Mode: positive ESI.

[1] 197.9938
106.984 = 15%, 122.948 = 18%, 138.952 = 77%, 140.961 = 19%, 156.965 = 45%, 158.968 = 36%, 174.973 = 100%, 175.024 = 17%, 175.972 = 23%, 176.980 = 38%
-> No annotation. Retention 238 s.

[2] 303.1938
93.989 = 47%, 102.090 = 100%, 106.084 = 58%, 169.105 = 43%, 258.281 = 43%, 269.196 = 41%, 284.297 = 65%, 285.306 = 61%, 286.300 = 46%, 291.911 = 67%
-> Best ion formula, uncertain: C19H27O3+. The call may need more than this one scan. Retention 354 s.

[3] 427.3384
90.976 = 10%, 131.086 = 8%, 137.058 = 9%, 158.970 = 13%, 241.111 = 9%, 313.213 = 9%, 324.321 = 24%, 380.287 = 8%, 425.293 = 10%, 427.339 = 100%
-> Fragments with one fitting formula: 131.086 C10H11+. Retention 509 s.

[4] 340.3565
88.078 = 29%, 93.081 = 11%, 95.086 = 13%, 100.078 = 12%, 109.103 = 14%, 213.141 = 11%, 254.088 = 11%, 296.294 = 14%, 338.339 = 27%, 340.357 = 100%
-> Best ion formula, uncertain: C22H46NO+. The call may need more than this one scan. Retention 567 s.

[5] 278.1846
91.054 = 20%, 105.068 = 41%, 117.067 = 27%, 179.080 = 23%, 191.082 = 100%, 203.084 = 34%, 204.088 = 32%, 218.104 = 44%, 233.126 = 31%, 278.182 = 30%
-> Precursor loses C2H7N to 233.126. Retention 735 s.

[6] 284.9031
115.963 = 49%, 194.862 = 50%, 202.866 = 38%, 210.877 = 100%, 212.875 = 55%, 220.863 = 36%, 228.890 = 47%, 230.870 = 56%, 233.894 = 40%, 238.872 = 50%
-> Reads as inorganic or metal-containing ion. This scan alone may not settle the call. Confidence 0.60. Retention 798 s.

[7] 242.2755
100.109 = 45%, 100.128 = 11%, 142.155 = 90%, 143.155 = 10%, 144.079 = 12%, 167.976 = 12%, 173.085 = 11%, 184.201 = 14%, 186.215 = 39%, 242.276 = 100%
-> No confident match or formula. Retention 836 s.

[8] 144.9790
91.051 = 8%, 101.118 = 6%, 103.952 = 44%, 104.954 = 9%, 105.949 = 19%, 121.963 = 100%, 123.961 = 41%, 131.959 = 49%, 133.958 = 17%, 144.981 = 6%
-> Reads as inorganic or metal-containing ion. Confidence 0.80. Retention 841 s.

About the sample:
Mass spectrometer: maXis
Method: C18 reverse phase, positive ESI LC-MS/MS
Run type: blank
